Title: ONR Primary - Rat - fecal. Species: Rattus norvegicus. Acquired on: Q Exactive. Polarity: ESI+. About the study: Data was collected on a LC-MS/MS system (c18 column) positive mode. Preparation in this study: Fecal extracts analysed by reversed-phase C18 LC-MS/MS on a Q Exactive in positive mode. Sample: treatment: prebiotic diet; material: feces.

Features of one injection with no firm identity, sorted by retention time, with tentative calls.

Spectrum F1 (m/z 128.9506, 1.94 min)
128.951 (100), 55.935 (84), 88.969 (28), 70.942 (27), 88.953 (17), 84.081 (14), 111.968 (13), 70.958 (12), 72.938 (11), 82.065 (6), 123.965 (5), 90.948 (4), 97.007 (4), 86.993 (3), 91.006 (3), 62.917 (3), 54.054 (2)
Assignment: Reads as inorganic or metal-containing ion. (p = 0.80)

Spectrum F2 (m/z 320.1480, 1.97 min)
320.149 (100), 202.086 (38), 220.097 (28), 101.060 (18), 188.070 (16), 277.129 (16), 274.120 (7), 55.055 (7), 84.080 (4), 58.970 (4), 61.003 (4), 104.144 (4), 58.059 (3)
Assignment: Tentative composition C17H22NO5+. (p = 0.60).
Annotated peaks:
  55.055 C4H7+
  84.080 C5H10N+
  101.060 C5H9O2+
  188.070 C11H10NO2+
  202.086 C12H12NO2+
  220.097 C12H14NO3+
  274.120 C16H18O4+•
  320.149 precursor

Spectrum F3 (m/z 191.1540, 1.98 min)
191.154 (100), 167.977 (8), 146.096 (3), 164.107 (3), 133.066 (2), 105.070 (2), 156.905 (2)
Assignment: Neutral losses: C2H7N to 146.096. By mass alone: 146.096 C10H12N+, 105.070 C8H9+.

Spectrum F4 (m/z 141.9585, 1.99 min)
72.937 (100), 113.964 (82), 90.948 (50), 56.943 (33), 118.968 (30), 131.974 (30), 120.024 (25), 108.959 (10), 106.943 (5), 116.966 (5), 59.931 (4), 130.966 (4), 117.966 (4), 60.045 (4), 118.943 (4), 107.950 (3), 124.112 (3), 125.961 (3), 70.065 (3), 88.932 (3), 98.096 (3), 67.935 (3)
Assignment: Reads as inorganic or metal-containing ion. (p = 0.80)

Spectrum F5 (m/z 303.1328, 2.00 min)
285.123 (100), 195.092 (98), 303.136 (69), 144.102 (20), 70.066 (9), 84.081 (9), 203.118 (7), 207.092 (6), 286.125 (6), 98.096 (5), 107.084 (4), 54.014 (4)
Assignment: [M+H]+ of C16H18N2O4; best candidate, uncertain: Aspergillspin B, OCC(O)C(O)CC(O)c1nccc2c1[nH]c1ccccc12. (p = 0.54).
Annotated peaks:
  70.066 C4H8N+
  84.081 C5H10N+
  98.096 C6H12N+
  144.102 C7H14NO2+
  195.092 C13H11N2+
  203.118 C12H15N2O+
  207.092 C14H11N2+
  285.123 C16H17N2O3+
  303.136 precursor
Possible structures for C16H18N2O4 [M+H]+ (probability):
  Aspergillspin B, OCC(O)C(O)CC(O)c1nccc2c1[nH]c1ccccc12 0.54
  none of these 0.46

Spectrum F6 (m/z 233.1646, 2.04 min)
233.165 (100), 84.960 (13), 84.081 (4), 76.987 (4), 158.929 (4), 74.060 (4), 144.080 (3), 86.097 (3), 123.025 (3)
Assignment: Tentative composition C14H21N2O+. This ion alone may not settle the call.

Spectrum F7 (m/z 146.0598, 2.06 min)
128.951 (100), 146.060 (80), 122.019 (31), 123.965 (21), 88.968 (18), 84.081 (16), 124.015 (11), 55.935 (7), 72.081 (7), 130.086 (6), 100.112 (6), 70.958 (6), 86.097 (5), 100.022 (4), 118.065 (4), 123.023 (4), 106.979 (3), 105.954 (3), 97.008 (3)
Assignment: Ion formula C9H8NO+; adduct and structure open. This scan alone may not settle the call. Much of the strong signal is not assigned to this ion.

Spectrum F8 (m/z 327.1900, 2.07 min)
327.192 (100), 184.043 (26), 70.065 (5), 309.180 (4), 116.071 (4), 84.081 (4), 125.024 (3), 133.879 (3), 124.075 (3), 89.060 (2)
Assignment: Neutral losses: H2O to 309.180. By mass alone: 125.024 C6H5O3+, 116.071 C5H10NO2+, 89.060 C4H9O2+, 84.081 C5H10N+, 70.065 C4H8N+.

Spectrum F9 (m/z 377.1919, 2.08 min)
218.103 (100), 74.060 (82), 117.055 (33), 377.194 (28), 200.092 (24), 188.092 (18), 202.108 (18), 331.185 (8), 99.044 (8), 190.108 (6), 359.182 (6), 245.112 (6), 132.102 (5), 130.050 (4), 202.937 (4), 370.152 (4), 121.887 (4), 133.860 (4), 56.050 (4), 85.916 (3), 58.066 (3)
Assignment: C16H29N2O8+; most likely C16H28N2O8 as [M+H]+. No structure assigned. (p = 0.79).
Annotated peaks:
  74.060 C3H8NO+
  99.044 C5H7O2+
  117.055 C5H9O3+
  130.050 C5H8NO3+
  132.102 C6H14NO2+
  188.092 C8H14NO4+
  190.108 C8H16NO4+
  200.092 C9H14NO4+
  202.108 C9H16NO4+
  218.103 C9H16NO5+
  331.185 C15H27N2O6+
  359.182 C16H27N2O7+
  377.194 precursor

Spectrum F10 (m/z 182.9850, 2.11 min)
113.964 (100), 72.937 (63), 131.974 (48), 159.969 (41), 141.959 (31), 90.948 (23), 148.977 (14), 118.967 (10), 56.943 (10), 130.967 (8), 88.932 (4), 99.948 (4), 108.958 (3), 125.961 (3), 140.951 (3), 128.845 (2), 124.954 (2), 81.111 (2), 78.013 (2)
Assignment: Reads as inorganic or metal-containing ion. (p = 0.80)

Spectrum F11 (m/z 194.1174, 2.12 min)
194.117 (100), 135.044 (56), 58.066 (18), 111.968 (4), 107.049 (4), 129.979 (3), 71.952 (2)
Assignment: [M]+ of C11H16NO2; a weak lead is (4-carboxyphenyl)methyl-trimethylazanium, C[N+](C)(C)Cc1ccc(C(=O)O)cc1 or something close to it. (p = 0.52).
Annotated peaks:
  58.066 C3H8N+
  107.049 C7H7O+
  135.044 C8H7O2+
  194.117 precursor
Possible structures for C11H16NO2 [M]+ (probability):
  (4-carboxyphenyl)methyl-trimethylazanium, C[N+](C)(C)Cc1ccc(C(=O)O)cc1 0.48
  (3-carboxyphenyl)methyl-trimethylazanium, C[N+](C)(C)Cc1cccc(C(=O)O)c1 0.06
  none of these 0.46

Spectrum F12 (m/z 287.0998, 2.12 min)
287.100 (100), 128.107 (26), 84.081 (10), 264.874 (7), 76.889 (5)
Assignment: Tentative composition C13H16N2NaO4+. This ion alone may not settle the call. (p = 0.78).
Annotated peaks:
  84.081 C5H10N+
  128.107 C7H14NO+
  287.100 precursor

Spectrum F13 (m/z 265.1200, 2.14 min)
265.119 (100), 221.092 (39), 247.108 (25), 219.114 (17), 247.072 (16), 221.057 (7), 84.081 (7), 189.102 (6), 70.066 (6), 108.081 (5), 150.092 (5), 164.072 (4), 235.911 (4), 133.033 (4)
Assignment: Tentative composition C13H17N2O4+. (p = 0.79).
Annotated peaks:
  70.066 C4H8N+
  84.081 C5H10N+
  108.081 C7H10N+
  150.092 C9H12NO+
  189.102 C11H13N2O+
  219.114 C12H15N2O2+
  221.092 C11H13N2O3+
  247.108 C13H15N2O3+
  265.119 precursor

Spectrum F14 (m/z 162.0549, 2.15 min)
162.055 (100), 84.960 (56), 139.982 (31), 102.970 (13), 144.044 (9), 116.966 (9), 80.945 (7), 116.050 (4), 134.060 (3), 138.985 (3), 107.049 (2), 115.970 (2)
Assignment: Probably not a sample metabolite as such: magnesium adduct ion, MgC3H12N3OS+. (p = 0.56)

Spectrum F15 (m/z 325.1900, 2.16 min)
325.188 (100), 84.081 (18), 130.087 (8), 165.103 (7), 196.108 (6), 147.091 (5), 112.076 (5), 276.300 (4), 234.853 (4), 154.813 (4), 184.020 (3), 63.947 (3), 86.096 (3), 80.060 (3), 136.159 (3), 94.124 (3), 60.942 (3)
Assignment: Tentative formulas, best first: C20H25N2O2+ (score 0.57, explains 46%). If C20H25N2O2+: main product ions: 165.103 C9H13N2O+, 147.091 C9H11N2+, 130.087 C6H12NO2+, 112.076 C6H10NO+, 86.096 C5H12N+, 84.081 C5H10N+.

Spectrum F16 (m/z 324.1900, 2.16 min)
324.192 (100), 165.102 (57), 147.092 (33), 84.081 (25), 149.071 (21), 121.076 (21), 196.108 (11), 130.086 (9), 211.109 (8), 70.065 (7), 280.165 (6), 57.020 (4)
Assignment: By mass alone: 147.092 C9H11N2+, 121.076 C7H9N2+, 84.081 C5H10N+, 70.065 C4H8N+. Tentative formulas, best first: C16H26N3O4+ (score 0.30, explains 100%).

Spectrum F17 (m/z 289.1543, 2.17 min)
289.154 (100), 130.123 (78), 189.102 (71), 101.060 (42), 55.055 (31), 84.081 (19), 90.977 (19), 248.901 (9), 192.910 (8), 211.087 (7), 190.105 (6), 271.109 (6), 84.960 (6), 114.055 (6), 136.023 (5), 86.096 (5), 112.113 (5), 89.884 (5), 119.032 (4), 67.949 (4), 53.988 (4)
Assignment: Tentative composition C16H21N2O3+. The call may need more than this one scan. (p = 0.60).
Annotated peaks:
  55.055 C4H7+
  84.081 C5H10N+
  86.096 C5H12N+
  101.060 C5H9O2+
  112.113 C7H14N+
  114.055 C5H8NO2+
  130.123 C7H16NO+
  189.102 C11H13N2O+
  211.087 C13H11N2O+
  289.154 precursor

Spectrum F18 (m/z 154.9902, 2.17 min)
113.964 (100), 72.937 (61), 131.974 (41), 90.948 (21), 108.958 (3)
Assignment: Reads as inorganic or metal-containing ion. (p = 0.80)

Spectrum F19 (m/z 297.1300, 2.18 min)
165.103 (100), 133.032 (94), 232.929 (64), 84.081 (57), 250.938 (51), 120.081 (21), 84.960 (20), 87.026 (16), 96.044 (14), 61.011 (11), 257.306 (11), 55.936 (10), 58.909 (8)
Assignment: By mass alone: 84.081 C5H10N+.

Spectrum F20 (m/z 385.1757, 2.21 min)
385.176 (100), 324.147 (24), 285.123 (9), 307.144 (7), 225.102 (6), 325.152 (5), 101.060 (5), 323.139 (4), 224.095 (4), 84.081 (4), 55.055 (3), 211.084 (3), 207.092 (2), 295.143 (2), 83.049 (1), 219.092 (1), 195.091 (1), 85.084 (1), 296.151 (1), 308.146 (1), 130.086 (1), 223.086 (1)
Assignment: Tentative formulas, best first: C21H25N2O5+ (score 0.53, explains 89%). Top candidate: [M+H]+ of C21H24N2O5. If C21H25N2O5+: fragment formulas: 323.139 C19H19N2O3+, 307.144 C19H19N2O2+, 295.143 C18H19N2O2+, 285.123 C16H17N2O3+, 225.102 C14H13N2O+, 219.092 C15H11N2+, 207.092 C14H11N2+, 195.091 C13H11N2+, 101.060 C5H9O2+, 84.081 C5H10N+, 83.049 C5H7O+, 55.055 C4H7+.

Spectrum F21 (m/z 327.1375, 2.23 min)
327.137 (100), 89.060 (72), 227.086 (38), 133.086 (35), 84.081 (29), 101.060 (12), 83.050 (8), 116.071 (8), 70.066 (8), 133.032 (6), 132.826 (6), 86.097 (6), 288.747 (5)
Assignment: By mass alone: 116.071 C5H10NO2+, 101.060 C5H9O2+, 89.060 C4H9O2+, 86.097 C5H12N+, 84.081 C5H10N+, 83.050 C5H7O+, 70.066 C4H8N+. Tentative formulas, best first: C15H23N2O4S+ (score 0.18, explains 90%).

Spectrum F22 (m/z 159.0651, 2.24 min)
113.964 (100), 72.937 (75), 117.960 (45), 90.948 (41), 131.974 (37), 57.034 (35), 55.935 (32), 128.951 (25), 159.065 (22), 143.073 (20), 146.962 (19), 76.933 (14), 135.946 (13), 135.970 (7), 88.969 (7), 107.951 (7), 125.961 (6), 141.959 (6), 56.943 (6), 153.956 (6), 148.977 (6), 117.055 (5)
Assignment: Tentative composition C7H11O4+. The call may need more than this one scan. Much of the strong signal is not assigned to this ion.
